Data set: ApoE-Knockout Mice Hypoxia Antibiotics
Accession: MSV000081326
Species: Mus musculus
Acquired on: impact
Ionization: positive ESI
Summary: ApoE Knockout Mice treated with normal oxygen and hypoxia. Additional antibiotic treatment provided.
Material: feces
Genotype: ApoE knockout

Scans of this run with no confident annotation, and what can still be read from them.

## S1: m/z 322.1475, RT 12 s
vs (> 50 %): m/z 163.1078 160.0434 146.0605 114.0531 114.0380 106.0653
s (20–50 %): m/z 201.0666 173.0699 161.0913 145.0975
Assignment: Fragments with one fitting formula: 163.1078 C6H15N2O3+, 161.0913 C6H13N2O3+, 106.0653 C7H8N+.

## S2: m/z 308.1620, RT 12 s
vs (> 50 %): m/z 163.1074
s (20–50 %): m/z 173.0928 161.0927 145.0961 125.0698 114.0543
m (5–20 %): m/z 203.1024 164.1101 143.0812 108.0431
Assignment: Fragments with one fitting formula: 163.1074 C6H15N2O3+, 143.0812 C6H11N2O2+, 114.0543 C5H8NO2+.

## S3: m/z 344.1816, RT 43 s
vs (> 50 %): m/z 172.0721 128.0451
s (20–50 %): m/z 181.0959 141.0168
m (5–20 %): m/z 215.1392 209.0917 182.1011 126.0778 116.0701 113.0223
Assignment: Ion formula probably C15H26N3O6+. A better scan would help confirm this. Estimated probability 0.75.
Peak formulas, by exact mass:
  113.0223 = C5H5O3+
  116.0701 = C5H10NO2+
  128.0451 = C4H6N3O2+
  141.0168 = C4H3N3O3+•
  172.0721 = C6H10N3O3+
  209.0917 = C10H13N2O3+
  215.1392 = C10H19N2O3+
Candidates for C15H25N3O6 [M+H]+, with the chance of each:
  0.15 Glu-Val-Pro, CC(C)C(NC(=O)C(N)CCC(=O)O)C(=O)N1CCCC1C(=O)O
  0.04 Glu-Pro-Val, CC(C)C(NC(=O)C1CCCN1C(=O)C(N)CCC(=O)O)C(=O)O
  0.03 Asp-Ile-Pro, CCC(C)C(NC(=O)C(N)CC(=O)O)C(=O)N1CCCC1C(=O)O
  0.78 other

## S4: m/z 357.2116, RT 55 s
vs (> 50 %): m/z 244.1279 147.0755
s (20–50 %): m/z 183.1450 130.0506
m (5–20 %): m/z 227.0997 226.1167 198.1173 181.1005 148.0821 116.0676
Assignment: Fragments with one fitting formula: 147.0755 C5H11N2O3+.

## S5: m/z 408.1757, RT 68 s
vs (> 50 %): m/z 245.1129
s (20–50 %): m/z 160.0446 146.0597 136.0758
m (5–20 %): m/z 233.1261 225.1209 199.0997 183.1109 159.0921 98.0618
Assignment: Ion formula probably C19H26N3O7+. Estimated probability 0.54.
Peak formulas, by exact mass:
  136.0758 = C8H10NO+
  146.0597 = C9H8NO+
  159.0921 = C10H11N2+
  199.0997 = C13H13NO+•
  245.1129 = C10H17N2O5+
Candidates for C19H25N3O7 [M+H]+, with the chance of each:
  0.15 Tyr-Pro-Glu, NC(Cc1ccc(O)cc1)C(=O)N1CCCC1C(=O)NC(CCC(=O)O)C(=O)O
  0.85 other

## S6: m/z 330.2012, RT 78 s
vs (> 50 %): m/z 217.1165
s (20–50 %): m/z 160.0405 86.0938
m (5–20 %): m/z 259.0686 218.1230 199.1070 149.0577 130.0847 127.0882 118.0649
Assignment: Ion formula probably C15H28N3O5+. This spectrum alone may not be enough to confirm it.

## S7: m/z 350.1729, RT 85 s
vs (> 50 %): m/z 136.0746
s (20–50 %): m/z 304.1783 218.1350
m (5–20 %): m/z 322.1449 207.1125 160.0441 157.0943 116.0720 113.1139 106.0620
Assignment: No confident match or formula.

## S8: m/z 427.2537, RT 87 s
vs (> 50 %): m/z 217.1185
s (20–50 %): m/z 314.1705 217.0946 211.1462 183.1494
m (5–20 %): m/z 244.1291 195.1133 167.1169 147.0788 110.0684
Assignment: Ion formula probably C20H35N4O6+. Estimated probability 0.59.
Peak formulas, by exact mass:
  147.0788 = C8H9N3+•
  167.1169 = C9H15N2O+
  183.1494 = C10H19N2O+
  195.1133 = C10H15N2O2+
  217.1185 = C9H17N2O4+
  244.1291 = C10H18N3O4+
  314.1705 = C14H24N3O5+
Candidates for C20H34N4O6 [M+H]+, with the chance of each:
  0.06 CCC(C)C(N)C(=O)N1CCCC1C(=O)N1CCCC1C(=O)NC(C(=O)O)C(C)O (in silico)
  0.04 CC(C)CC(N)C(=O)N1CCCC1C(=O)N1CCCC1C(=O)NC(C(=O)O)C(C)O (in silico)
  0.90 other

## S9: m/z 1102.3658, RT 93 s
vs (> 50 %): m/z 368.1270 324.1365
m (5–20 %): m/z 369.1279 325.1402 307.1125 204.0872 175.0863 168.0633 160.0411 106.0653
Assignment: Fragments with one fitting formula: 106.0653 C7H8N+.

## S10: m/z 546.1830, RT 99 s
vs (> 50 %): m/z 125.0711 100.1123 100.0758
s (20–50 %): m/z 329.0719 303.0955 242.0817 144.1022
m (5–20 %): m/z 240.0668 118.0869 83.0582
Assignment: Fragments with one fitting formula: 144.1022 C7H14NO2+, 125.0711 C6H9N2O+, 118.0869 C5H12NO2+, 100.1123 C6H14N+, 100.0758 C5H10NO+.

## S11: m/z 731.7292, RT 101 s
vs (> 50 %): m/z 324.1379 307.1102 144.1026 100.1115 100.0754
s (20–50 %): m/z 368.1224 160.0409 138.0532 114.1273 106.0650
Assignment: Fragments with one fitting formula: 114.1273 C7H16N+, 106.0650 C7H8N+, 100.1115 C6H14N+.

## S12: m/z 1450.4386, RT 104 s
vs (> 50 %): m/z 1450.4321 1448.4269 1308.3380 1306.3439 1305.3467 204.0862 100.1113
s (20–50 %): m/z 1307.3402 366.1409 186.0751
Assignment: Fragments with one fitting formula: 100.1113 C6H14N+.

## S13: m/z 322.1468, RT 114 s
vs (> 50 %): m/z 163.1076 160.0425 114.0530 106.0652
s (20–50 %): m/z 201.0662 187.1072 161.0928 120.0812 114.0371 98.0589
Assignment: Fragments with one fitting formula: 163.1076 C6H15N2O3+, 120.0812 C8H10N+, 106.0652 C7H8N+. Often a marker: 120.0812 (phenylalanine immonium); isomers are possible.

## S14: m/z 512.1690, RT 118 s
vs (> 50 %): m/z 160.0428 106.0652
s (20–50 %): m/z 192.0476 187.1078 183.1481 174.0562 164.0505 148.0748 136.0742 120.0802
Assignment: Fragments with one fitting formula: 120.0802 C8H10N+, 106.0652 C7H8N+. Often a marker: 120.0802 (phenylalanine immonium); isomers are possible.

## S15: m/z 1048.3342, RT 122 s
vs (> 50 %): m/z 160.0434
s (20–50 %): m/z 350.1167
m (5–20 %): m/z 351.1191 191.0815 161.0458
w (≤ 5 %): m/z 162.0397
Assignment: Tentatively CC1(C)SC(C(NC(=O)C(N)c2ccccc2)C(=O)NC(C(=O)NC(C(=O)NC(C(=O)NC2C(=O)N3C2SC(C)(C)C3C(=O)O)c2ccccc2)C2NC(C(=O)O)C(C)(C)S2)c2ccccc2)NC1C(=O)O or a related isomer (C48H57N9O12S3, [M+H]+). Estimated probability 0.70.
Peak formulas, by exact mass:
  160.0434 = C6H10NO2S+
Candidates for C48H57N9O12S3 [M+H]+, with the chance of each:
  0.70 CC1(C)SC(C(NC(=O)C(N)c2ccccc2)C(=O)NC(C(=O)NC(C(=O)NC(C(=O)NC2C(=O)N3C2SC(C)(C)C3C(=O)O)c2ccccc2)C2NC(C(=O)O)C(C)(C)S2)c2ccccc2)NC1C(=O)O
  0.30 other

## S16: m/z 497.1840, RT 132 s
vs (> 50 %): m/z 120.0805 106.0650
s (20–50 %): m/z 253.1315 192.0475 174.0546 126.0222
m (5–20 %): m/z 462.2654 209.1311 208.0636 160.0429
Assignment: Ion formula probably C25H29N4O5S+. Estimated probability 0.56.
Peak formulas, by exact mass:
  106.0650 = C7H8N+
  120.0805 = C8H10N+
  126.0222 = C2H8NO3S+
  160.0429 = C6H10NO2S+
  174.0546 = C10H8NO2+
  192.0475 = C10H10NOS+
  208.0636 = C7H14NO4S+

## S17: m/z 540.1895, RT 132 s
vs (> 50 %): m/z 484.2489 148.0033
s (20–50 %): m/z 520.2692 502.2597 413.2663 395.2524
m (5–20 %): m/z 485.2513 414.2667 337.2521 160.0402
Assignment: Unassigned.

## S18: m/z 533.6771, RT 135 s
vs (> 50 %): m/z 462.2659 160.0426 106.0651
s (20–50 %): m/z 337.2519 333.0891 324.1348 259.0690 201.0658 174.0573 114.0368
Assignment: Fragments with one fitting formula: 106.0651 C7H8N+.

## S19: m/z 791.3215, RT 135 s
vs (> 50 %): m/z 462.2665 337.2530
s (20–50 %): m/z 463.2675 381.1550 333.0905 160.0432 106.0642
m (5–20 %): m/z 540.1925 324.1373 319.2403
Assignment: Fragments with one fitting formula: 106.0642 C7H8N+.

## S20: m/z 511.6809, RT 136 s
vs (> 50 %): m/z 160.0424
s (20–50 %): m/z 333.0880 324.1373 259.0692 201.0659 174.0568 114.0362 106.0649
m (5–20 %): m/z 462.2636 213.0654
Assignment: Fragments with one fitting formula: 106.0649 C7H8N+.

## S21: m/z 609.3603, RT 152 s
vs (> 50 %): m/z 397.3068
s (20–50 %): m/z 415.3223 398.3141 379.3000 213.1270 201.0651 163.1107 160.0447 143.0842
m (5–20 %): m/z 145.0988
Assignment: Unassigned.

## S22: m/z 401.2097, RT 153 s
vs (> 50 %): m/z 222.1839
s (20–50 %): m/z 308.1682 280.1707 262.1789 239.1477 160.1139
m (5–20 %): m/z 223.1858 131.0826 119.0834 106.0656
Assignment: Ion formula probably C19H33N2O5S+.

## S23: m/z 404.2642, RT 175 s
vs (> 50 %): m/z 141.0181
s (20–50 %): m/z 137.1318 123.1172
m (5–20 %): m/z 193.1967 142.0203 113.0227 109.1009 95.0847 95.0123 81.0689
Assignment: Likely formula C20H34O7 ([M+NH4]+, ion C20H38NO7+). A better scan would help confirm this. Estimated probability 0.73.
Peak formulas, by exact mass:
  81.0689 = C6H9+
  95.0123 = C5H3O2+
  95.0847 = C7H11+
  109.1009 = C8H13+
  113.0227 = C5H5O3+
  123.1172 = C9H15+
  137.1318 = C10H17+
  141.0181 = C6H5O4+
Candidates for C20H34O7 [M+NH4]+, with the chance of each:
  0.29 CCCCCCCCCCCCCC(=O)OCC(O)C1OC(=O)C(O)=C1O
  0.04 CCCCCCCCCCCCOC1=C(O)C(C(O)COC(C)=O)OC1=O
  0.67 other

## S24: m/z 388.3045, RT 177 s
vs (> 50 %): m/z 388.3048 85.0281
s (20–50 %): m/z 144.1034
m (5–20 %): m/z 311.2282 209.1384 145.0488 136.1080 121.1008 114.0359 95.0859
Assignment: Ion formula probably C21H42NO5+. Estimated probability 0.57.
Peak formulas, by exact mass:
  85.0281 = C4H5O2+
  95.0859 = C7H11+
  121.1008 = C9H13+
  145.0488 = C6H9O4+
  209.1384 = C9H21O5+
  388.3048 = C21H42NO5+ (precursor)

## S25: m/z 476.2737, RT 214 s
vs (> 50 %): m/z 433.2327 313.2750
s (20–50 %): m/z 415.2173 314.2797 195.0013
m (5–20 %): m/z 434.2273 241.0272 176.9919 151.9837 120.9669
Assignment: A weak lead: LPE 16:0, C21H44NO7P, [M+Na]+. Estimated probability 0.53.
Peak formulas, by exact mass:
  176.9919 = C3H7NaO5P+
  313.2750 = C19H37O3+
  433.2327 = C19H39NaO7P+ loss of C2H5N
  434.2273 = C18H38NNaO7P+ loss of C3H6

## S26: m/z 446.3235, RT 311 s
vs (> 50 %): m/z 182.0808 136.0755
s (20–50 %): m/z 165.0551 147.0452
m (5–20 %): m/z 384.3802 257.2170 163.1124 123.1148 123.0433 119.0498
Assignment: The ion is C27H44NO4+. A better scan would help confirm this. Estimated probability 0.92.
Peak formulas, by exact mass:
  119.0498 = C8H7O+
  123.0433 = C7H7O2+
  136.0755 = C8H10NO+
  163.1124 = C11H15O+
  165.0551 = C9H9O3+
  182.0808 = C9H12NO3+

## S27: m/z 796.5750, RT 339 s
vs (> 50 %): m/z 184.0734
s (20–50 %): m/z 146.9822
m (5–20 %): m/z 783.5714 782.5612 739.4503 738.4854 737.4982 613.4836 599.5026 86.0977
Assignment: Ion formula probably C45H81NO8P+.

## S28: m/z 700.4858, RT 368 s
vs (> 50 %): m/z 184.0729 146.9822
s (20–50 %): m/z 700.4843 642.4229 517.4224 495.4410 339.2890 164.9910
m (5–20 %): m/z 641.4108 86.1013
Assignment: Likely the lipid PC 28:0 (C36H72NO8P, [M+Na]+). Estimated probability 0.89.
Peak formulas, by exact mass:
  146.9822 = C2H5NaO4P+
  339.2890 = C21H39O3+
  495.4410 = C31H59O4+
  700.4843 = C36H72NNaO8P+ (precursor)

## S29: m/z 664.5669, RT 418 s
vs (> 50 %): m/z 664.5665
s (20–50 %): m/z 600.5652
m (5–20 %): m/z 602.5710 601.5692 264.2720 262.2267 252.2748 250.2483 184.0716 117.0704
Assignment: Fragments with one fitting formula: 117.0704 C9H9+.

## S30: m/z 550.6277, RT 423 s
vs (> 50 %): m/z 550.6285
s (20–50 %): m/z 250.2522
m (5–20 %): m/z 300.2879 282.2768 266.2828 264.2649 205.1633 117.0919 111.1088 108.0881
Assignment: The ion is C38H80N+.
